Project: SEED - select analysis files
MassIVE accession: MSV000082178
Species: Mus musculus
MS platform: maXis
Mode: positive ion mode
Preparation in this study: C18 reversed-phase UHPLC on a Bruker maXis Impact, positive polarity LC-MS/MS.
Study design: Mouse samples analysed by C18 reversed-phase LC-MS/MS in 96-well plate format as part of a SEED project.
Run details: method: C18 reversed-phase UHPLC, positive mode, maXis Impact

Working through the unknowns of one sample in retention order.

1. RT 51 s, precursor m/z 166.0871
1) (77.0384, 43) C6H5+ (C3H7NO2 lost)
2) (79.0551, 33)
3) (84.9599, 84)
4) (91.0546, 90) C7H7+ (C2H5NO2 lost)
5) (93.0707, 72) C7H9+ (C2H3NO2 lost)
6) (95.0497, 49) C6H7O+ (C3H5NO lost)
7) (103.0545, 742) C8H7+ (CH5NO2 lost)
8) (104.0577, 54)
9) (105.0447, 132)
10) (119.0730, 23)
11) (120.0812, 1000) C8H10N+ (CH2O2 lost)
12) (121.0836, 68)
Interpretation: Tentatively Phenylalanine, NC(Cc1ccccc1)C(=O)O (C9H11NO2, [M+H]+). This scan alone may not settle the call. Estimated probability 0.59.
Ranked candidates for C9H11NO2 [M+H]+: Phenylalanine, NC(Cc1ccccc1)C(=O)O (0.59); not listed (0.41)

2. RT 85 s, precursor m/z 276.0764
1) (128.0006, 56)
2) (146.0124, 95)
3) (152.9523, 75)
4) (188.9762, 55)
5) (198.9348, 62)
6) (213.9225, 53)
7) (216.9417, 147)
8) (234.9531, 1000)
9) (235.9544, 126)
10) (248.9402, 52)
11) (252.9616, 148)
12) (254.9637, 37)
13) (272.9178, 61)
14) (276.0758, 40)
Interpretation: Likely metal adduct ion. Estimated probability 0.71.

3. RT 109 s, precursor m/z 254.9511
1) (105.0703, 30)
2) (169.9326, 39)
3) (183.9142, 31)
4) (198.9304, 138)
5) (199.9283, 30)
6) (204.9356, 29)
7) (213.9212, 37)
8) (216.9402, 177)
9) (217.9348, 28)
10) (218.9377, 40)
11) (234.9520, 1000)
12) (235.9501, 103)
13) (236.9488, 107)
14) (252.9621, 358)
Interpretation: Likely inorganic or metal-containing ion. Estimated probability 0.80.

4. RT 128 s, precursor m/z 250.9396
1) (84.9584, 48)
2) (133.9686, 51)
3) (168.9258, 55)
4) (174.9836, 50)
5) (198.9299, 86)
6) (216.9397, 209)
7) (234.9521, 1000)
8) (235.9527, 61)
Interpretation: Likely inorganic or metal-containing ion. Estimated probability 0.80.

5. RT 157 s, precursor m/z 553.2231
1) (108.0438, 117) C6H6NO+
2) (109.0297, 170) C6H5O2+
3) (126.0561, 771) C6H8NO2+
4) (138.0548, 1000) C7H8NO2+
5) (139.0559, 90)
6) (144.0663, 288) C6H10NO3+
7) (150.0555, 329) C8H8NO2+
8) (168.0660, 852) C8H10NO3+
9) (169.0701, 103)
10) (186.0760, 458) C8H12NO4+
11) (204.0876, 423) C8H14NO5+
12) (210.0764, 356) C10H12NO4+
13) (228.0904, 155)
14) (318.1207, 137) C13H20NO8+
Interpretation: Best ion formula, uncertain: C22H37N2O14+. This scan alone may not settle the call. Estimated probability 0.88.
Ranked candidates for C22H36N2O14 [M+H]+: COC(=O)C(C)OC1C(NC(C)=O)C(O)OC(COC(C)=O)C1OC1OC(CO)C(O)C(O)C1NC(C)=O (in silico) (0.12); not listed (0.88)

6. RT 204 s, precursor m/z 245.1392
1) (91.0557, 74) C7H7+
2) (93.0705, 131) C7H9+
3) (107.0872, 134) C8H11+
4) (119.0858, 308) C9H11+
5) (121.1013, 1000) C9H13+
6) (122.1058, 91)
7) (131.0858, 237) C10H11+
8) (135.1164, 324) C10H15+
9) (145.1028, 237) C11H13+
10) (149.0970, 284) C10H13O+ (C2H8O4 lost)
11) (163.1126, 619) C11H15O+ (CH6O4 lost)
12) (181.1247, 73) C11H17O2+ (CH2O2 + H2O lost)
13) (191.1088, 163) C12H15O2+ (3 H2O lost)
14) (234.9490, 64)
Interpretation: C12H21O5+; most likely C12H20O5 as [M+H]+. No structure assigned. Estimated probability 0.88.

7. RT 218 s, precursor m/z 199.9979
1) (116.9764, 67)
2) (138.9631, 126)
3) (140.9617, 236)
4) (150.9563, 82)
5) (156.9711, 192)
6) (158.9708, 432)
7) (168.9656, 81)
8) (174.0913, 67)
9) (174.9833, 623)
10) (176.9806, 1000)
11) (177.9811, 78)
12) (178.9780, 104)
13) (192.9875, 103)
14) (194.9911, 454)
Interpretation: Likely inorganic or metal-containing ion. Estimated probability 0.80.

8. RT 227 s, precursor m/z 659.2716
1) (136.0770, 52) C8H10NO+
2) (163.0621, 85)
3) (229.1211, 50)
4) (329.1445, 80)
5) (335.1380, 123)
6) (336.1400, 106)
7) (430.2075, 50)
8) (474.2065, 167)
9) (475.2036, 107)
10) (615.2783, 1000) C32H40N4NaO7+ (CO2 lost)
11) (616.2827, 434)
12) (617.2812, 125)
13) (657.2610, 51)
14) (657.3657, 723)
Interpretation: C33H40N4NaO9+; most likely C33H40N4O9 as [M+Na]+. No structure assigned. This ion alone may not settle the call. Estimated probability 0.87.

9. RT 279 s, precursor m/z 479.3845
1) (110.0709, 100)
2) (156.0769, 93)
3) (171.1508, 83) C9H19N2O+
4) (209.1301, 78) C11H17N2O2+
5) (337.2533, 134)
6) (408.3288, 220) C28H42NO+ (H9NO3 lost)
7) (409.3297, 98)
8) (425.3525, 734) C28H45N2O+ (3 H2O lost)
9) (426.3542, 247)
10) (443.3650, 578) C28H47N2O2+ (2 H2O lost)
11) (444.3651, 199)
12) (461.3716, 256) C28H49N2O3+ (H2O lost)
13) (462.3727, 93)
14) (479.3854, 1000) C28H51N2O4+ precursor
Interpretation: [M+H]+ of C28H50N2O4; probably Putrescine-CA, CC(CCC(=O)NCCCCN)C1CCC2C3C(O)CC4CC(O)CCC4(C)C3CC(O)C12C or a near isomer. Class: Steroids and steroid derivatives. Estimated probability 0.88.
Ranked candidates for C28H50N2O4 [M+H]+: Putrescine-CA, CC(CCC(=O)NCCCCN)C1CCC2C3C(O)CC4CC(O)CCC4(C)C3CC(O)C12C (0.47); CC(CCC(=O)NCCCCN)C1CCC2C3C(O)C(O)C4CC(O)CCC4(C)C3CCC12C (in silico) (0.03); not listed (0.50)

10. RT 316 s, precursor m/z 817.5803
1) (159.1171, 60) C12H15+
2) (319.2422, 33)
3) (337.2524, 152) C24H33O+
4) (338.2567, 36)
5) (343.2621, 33)
6) (353.2478, 26)
7) (355.2635, 1000) C24H35O2+
8) (356.2670, 284)
9) (357.2693, 36)
10) (373.2740, 846) C24H37O3+
11) (374.2773, 234)
12) (375.2812, 32)
13) (391.2847, 307) C24H39O4+
14) (392.2866, 84)
Interpretation: Best ion formula, uncertain: C48H81O10+. Estimated probability 0.72.

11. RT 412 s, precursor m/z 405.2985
1) (145.1011, 641) C11H13+
2) (147.1163, 197) C11H15+
3) (149.1320, 226) C11H17+
4) (159.1167, 164) C12H15+
5) (199.1480, 238) C15H19+
6) (201.1639, 214) C15H21+
7) (213.1635, 180) C16H21+
8) (215.1793, 260) C16H23+
9) (227.1787, 135) C17H23+
10) (309.2574, 1000) C23H33+ (C2H8O4 lost)
11) (310.2611, 241)
12) (337.2531, 335) C24H33O+ (CH8O3 lost)
13) (355.2624, 532) C24H35O2+ (CH6O2 lost)
14) (369.2774, 252) C25H37O2+ (2 H2O lost)
Interpretation: Tentatively methyl (3alpha)-3-hydroxy-12-oxocholan-24-oate, COC(=O)CCC(C)C1CCC2C3CCC4CC(O)CCC4(C)C3CC(=O)C12C (C25H40O4, [M+H]+). Class: Steroids and steroid derivatives. Estimated probability 0.53.
Ranked candidates for C25H40O4 [M+H]+: methyl (3alpha)-3-hydroxy-12-oxocholan-24-oate, COC(=O)CCC(C)C1CCC2C3CCC4CC(O)CCC4(C)C3CC(=O)C12C (0.53); COC1CCC2(C)C(CCC3C2CC(=O)C2(C)C(C(C)CCC(=O)O)CCC32)C1 (0.09); COC(=O)CCC(C)C1CCC2C3CCC4CCCCC4(C)C3C(O)C(=O)C12C (0.08); COC(=O)CCC(C)C1CCC2C3C(=O)CC4CC(O)CCC4(C)C3CCC12C (0.04); not listed (0.26)

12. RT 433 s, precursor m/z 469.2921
1) (98.9846, 448) H4O4P+
2) (119.0874, 38)
3) (155.0105, 1000) C3H8O5P+
4) (173.0233, 83)
5) (229.0487, 51)
6) (429.2982, 135)
7) (430.2945, 51)
8) (467.3108, 89)
Interpretation: A weak lead: LPG O-16:1, C22H45O8P, [M+H]+. Estimated probability 0.69.

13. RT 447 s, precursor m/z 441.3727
1) (95.0859, 854) C7H11+
2) (107.0855, 524) C8H11+
3) (121.1012, 688) C9H13+
4) (135.1170, 816) C10H15+
5) (147.1173, 573) C11H15+
6) (149.1329, 659) C11H17+
7) (161.1330, 672) C12H17+
8) (163.1480, 1000) C12H19+
9) (175.1488, 757) C13H19+
10) (189.1643, 600) C14H21+
11) (203.1795, 928) C15H23+
12) (215.1809, 637) C16H23+
13) (229.1953, 739) C17H25+
14) (423.3630, 554) C30H47O+ (H2O lost)
Interpretation: The ion is C30H49O2+. Class: Prenol lipids. This scan alone may not settle the call. Estimated probability 0.98.

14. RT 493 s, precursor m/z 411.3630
1) (109.1024, 882) C8H13+
2) (112.9999, 1000)
3) (119.0855, 458) C9H11+
4) (121.1024, 460) C9H13+
5) (123.1171, 619) C9H15+
6) (133.1022, 703) C10H13+
7) (135.1192, 942)
8) (147.1180, 484) C11H15+
9) (161.1331, 607) C12H17+
10) (163.1495, 444) C12H19+
11) (169.0285, 676)
12) (175.1479, 484) C13H19+
13) (189.1649, 492) C14H21+
14) (203.1812, 779) C15H23+
Interpretation: Best ion formula, uncertain: C29H47O+. This scan alone may not settle the call. Estimated probability 0.90.

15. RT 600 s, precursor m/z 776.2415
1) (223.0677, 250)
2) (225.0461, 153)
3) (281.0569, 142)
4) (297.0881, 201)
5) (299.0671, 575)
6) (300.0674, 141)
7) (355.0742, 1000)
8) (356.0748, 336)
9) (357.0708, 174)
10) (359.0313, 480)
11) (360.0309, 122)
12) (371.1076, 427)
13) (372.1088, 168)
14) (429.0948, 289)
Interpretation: Likely siloxane background ion. Estimated probability 0.95.

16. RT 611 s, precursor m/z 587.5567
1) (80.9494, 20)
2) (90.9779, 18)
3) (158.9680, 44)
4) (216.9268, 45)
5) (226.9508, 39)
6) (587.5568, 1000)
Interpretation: Likely inorganic or metal-containing ion. This scan alone may not settle the call. Estimated probability 0.77.

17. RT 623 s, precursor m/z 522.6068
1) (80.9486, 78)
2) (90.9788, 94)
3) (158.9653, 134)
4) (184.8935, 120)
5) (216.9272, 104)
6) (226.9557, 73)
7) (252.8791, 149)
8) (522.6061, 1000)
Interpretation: Likely inorganic or metal-containing ion. Estimated probability 0.80.

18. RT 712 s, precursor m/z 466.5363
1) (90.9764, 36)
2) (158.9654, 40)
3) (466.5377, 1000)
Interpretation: Likely inorganic or metal-containing ion. This scan alone may not settle the call. Estimated probability 0.78.

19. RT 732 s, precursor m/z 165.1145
1) (66.0349, 37)
2) (107.0611, 1000) C6H7N2+ (C2H6N2 lost)
3) (108.0608, 55)
4) (124.0876, 663) C6H10N3+ (C2H3N lost)
5) (148.0871, 114) C8H10N3+ (NH3 lost)
Interpretation: Best ion formula, uncertain: C8H13N4+. Estimated probability 0.87.
